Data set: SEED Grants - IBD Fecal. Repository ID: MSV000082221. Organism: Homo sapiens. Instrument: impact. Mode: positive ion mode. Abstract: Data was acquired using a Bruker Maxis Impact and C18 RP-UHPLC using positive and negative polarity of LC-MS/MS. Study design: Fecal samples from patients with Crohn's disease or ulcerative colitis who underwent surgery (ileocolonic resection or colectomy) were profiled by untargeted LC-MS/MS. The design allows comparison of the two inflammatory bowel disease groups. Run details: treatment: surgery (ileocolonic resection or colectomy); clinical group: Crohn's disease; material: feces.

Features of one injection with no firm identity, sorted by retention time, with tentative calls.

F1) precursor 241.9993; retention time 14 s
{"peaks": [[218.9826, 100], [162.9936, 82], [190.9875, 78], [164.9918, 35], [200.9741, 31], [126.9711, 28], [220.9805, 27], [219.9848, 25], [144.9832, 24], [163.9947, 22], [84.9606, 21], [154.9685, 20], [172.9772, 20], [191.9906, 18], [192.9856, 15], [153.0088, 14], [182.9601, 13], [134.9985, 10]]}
Likely inorganic or metal-containing ion.

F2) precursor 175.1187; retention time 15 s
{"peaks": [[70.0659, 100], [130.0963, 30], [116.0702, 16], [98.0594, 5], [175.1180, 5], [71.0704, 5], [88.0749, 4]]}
[M+H]+ of C6H14N4O2, probably Arginine, NC(N)=NCCCC(N)C(=O)O. Likely class: Carboxylic acids and derivatives.
Annotated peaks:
  175.1180 = precursor
  130.0963 = C5H12N3O+ loss of CH3NO
  116.0702 = C5H10NO2+ (*CCCC(N)C(=O)O)
  98.0594 = C5H8NO+ loss of CH7N3O
  88.0749 = C4H10NO+ loss of C2H5N3O
  70.0659 = C4H8N+
Structure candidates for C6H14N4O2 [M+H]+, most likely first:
  Arginine, NC(N)=NCCCC(N)C(=O)O 85%
  none of these 15%

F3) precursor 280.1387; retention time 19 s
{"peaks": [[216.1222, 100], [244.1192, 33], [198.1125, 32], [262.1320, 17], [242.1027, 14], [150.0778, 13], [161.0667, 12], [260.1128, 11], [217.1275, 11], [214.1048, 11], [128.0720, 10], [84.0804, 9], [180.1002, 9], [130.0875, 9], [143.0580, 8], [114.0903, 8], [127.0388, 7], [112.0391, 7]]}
The ion is C11H22NO7+. A better scan would help confirm this.

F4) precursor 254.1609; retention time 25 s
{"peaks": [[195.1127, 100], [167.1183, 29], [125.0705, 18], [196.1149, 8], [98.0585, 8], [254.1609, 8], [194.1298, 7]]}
[M+H]+ of C11H19N5O2; a weak lead is Verpacamide A, NC(N)=NCCCC1NC(=O)C2CCCN2C1=O or something close to it.
Annotated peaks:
  254.1609 = precursor
  195.1127 = C10H15N2O2+ loss of CH5N3
  167.1183 = C9H15N2O+ loss of C2H5N3O
  125.0705 = C6H9N2O+
Structure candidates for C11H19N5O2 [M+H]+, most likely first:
  Verpacamide A, NC(N)=NCCCC1NC(=O)C2CCCN2C1=O 58%
  none of these 42%

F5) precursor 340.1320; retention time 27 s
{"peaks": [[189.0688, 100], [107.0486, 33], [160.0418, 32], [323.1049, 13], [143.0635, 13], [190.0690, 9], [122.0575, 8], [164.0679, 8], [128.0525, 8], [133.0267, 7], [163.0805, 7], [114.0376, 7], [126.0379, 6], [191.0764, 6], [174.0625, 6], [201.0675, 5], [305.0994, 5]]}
Tentatively CC1(C)SC(CNC(=O)C(N)c2ccc(O)cc2)NC1C(=O)O (C15H21N3O4S, [M+H]+). Likely class: Carboxylic acids and derivatives.
Annotated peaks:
  323.1049 = C15H19N2O4S+ loss of NH3
  190.0690 = C11H12NS+
  189.0688 = C7H13N2O2S+
  160.0418 = C6H10NO2S+
  143.0635 = C6H11N2S+
  128.0525 = C6H10NS+
  114.0376 = C5H8NS+
  107.0486 = C7H7O+
Structure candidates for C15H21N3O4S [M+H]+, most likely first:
  CC1(C)SC(CNC(=O)C(N)c2ccc(O)cc2)NC1C(=O)O 62%
  none of these 38%

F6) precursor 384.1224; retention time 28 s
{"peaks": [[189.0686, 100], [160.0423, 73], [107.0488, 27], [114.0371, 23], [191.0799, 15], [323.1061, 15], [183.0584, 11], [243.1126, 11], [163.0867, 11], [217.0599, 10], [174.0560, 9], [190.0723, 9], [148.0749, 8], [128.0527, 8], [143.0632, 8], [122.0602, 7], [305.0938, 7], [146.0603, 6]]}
[M+H]+ of C16H21N3O6S; a weak lead is amoxicilloic acid, CC1(C)SC(C(NC(=O)C(N)c2ccc(O)cc2)C(=O)O)NC1C(=O)O or something close to it.
Annotated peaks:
  323.1061 = C15H19N2O4S+ loss of CH3NO2
  305.0938 = C15H17N2O3S+ loss of CH5NO3
  243.1126 = C14H15N2O2+
  217.0599 = C11H9N2O3+
  183.0584 = C8H11N2OS+
  163.0867 = C9H11N2O+
  160.0423 = C6H10NO2S+
  148.0749 = C9H10NO+
  146.0603 = C9H8NO+
  143.0632 = C6H11N2S+
  128.0527 = C6H10NS+
  122.0602 = C7H8NO+
  114.0371 = C5H8NS+
  107.0488 = C7H7O+
Structure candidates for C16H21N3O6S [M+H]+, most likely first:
  amoxicilloic acid, CC1(C)SC(C(NC(=O)C(N)c2ccc(O)cc2)C(=O)O)NC1C(=O)O 59%
  none of these 41%

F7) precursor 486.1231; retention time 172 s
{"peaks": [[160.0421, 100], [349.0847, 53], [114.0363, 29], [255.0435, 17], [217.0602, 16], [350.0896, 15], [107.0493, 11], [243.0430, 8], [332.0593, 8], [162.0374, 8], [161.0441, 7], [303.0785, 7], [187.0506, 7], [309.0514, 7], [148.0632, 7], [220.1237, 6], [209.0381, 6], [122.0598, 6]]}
Low-mass fragments fit 122.0598 C7H8NO+, 107.0493 C7H7O+.

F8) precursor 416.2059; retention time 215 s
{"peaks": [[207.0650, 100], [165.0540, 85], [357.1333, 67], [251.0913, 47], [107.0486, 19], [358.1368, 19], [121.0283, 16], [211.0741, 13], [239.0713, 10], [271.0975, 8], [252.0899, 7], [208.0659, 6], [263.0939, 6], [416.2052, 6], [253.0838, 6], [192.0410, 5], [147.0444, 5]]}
Best ion formula, uncertain: C23H30NO6+.
Annotated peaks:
  416.2052 = precursor
  357.1333 = C20H21O6+ loss of C3H9N
  251.0913 = C13H15O5+
  211.0741 = C14H11O2+
  207.0650 = C11H11O4+
  165.0540 = C9H9O3+
  147.0444 = C9H7O2+
  121.0283 = C7H5O2+
  107.0486 = C7H7O+

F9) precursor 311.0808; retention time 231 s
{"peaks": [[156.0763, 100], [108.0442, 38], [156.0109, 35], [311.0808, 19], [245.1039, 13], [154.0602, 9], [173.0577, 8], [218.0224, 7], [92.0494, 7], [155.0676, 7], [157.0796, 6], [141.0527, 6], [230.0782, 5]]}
[M+H]+ of C12H14N4O4S, probably Sulfadimethoxine, COc1cc(NS(=O)(=O)c2ccc(N)cc2)nc(OC)n1. Likely class: Benzene and substituted derivatives.
Annotated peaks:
  311.0808 = precursor
  218.0224 = C6H8N3O4S+ (*S(=O)(=O)Nc1cc(OC)nc(OC)n1)
  156.0763 = C6H10N3O2+ (*Nc1cc(OC)nc(OC)n1)
  156.0109 = C6H6NO2S+ (*S(=O)(=O)c1ccc(N)cc1)
  154.0602 = C6H8N3O2+ (*Nc1cc(OC)nc(OC)n1)
  108.0442 = C6H6NO+
  92.0494 = C6H6N+ (*c1ccc(N)cc1)
Structure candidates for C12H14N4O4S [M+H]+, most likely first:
  Sulfadimethoxine, COc1cc(NS(=O)(=O)c2ccc(N)cc2)nc(OC)n1 79%
  sulphamoprine, COc1cc(OC)nc(NS(=O)(=O)c2ccc(N)cc2)n1 9%
  Sulfadoxine, COc1ncnc(NS(=O)(=O)c2ccc(N)cc2)c1OC 5%
  none of these 7%

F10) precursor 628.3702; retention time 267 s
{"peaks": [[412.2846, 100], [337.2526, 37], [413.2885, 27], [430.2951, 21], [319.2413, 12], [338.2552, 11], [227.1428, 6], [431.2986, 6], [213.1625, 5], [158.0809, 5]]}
C32H54NO11+; most likely C32H53NO11 as [M+H]+. No structure assigned.

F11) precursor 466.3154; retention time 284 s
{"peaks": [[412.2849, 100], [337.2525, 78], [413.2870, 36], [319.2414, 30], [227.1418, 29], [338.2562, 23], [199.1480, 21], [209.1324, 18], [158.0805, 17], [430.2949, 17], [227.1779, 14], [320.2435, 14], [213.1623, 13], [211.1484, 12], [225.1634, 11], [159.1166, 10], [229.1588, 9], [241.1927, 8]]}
[M+H]+ of C26H43NO6, probably glycocholic acid, CC(CCC(=O)NCC(=O)O)C1CCC2C3C(O)CC4CC(O)CCC4(C)C3CC(O)C12C. Likely class: Steroids and steroid derivatives.
Annotated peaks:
  430.2949 = C26H40NO4+ loss of 2 H2O
  412.2849 = C26H38NO3+ loss of 3 H2O
  337.2525 = C24H33O+
  319.2414 = C24H31+
  229.1588 = C16H21O+
  227.1779 = C17H23+
  227.1418 = C16H19O+
  225.1634 = C17H21+
  213.1623 = C16H21+
  211.1484 = C16H19+
  209.1324 = C16H17+
  199.1480 = C15H19+
  159.1166 = C12H15+
  158.0805 = C7H12NO3+ (*C(C)CCC(=O)NCC(=O)O)
Structure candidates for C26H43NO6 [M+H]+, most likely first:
  glycocholic acid, CC(CCC(=O)NCC(=O)O)C1CCC2C3C(O)CC4CC(O)CCC4(C)C3CC(O)C12C 88%
  none of these 12%

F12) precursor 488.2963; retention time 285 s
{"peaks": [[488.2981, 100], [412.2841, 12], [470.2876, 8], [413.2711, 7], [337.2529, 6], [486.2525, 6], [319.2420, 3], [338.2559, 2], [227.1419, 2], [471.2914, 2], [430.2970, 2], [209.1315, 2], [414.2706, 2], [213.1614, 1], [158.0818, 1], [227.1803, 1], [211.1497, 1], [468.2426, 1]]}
Tentatively glycocholic acid, CC(CCC(=O)NCC(=O)O)C1CCC2C3C(O)CC4CC(O)CCC4(C)C3CC(O)C12C (C26H43NO6, [M+Na]+). Likely class: Steroids and steroid derivatives.
Annotated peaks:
  488.2981 = precursor
  470.2876 = C26H41NNaO5+ loss of H2O
  412.2841 = C26H38NO3+ loss of H5NaO3
  337.2529 = C24H33O+
  319.2420 = C24H31+
  227.1419 = C16H19O+
  209.1315 = C16H17+
  158.0818 = C7H12NO3+
Structure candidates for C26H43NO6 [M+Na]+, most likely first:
  glycocholic acid, CC(CCC(=O)NCC(=O)O)C1CCC2C3C(O)CC4CC(O)CCC4(C)C3CC(O)C12C 62%
  CC(CCC(=O)NCC(=O)O)C1CCC2C3(O)CCC4CC(O)CCC4(C)C3CC(O)C12C 4%
  none of these 34%

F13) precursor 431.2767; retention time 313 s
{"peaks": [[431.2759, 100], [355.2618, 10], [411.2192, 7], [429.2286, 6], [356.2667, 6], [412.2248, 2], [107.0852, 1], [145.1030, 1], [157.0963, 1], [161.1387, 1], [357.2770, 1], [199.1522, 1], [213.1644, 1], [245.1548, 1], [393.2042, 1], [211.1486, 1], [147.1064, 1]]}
cholic acid, CC(CCC(=O)O)C1CCC2C3C(O)CC4CC(O)CCC4(C)C3CC(O)C12C or a close isomer (C24H40O5, [M+Na]+).

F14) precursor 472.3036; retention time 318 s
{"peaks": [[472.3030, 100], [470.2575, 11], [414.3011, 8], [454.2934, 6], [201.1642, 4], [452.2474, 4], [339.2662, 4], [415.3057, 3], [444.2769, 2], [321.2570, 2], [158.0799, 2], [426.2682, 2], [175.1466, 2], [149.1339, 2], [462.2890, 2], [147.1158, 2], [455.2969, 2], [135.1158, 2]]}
The ion is C26H43NNaO5+.

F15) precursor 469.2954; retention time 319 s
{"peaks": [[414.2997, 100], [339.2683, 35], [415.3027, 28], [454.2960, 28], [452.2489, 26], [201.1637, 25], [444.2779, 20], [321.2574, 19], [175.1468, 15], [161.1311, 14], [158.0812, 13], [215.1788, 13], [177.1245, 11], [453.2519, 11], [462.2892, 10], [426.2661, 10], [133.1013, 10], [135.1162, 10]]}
Best ion formula, uncertain: C29H41O5+. A better scan would help confirm this. Some main peaks are unassigned, so the spectrum may be mixed.
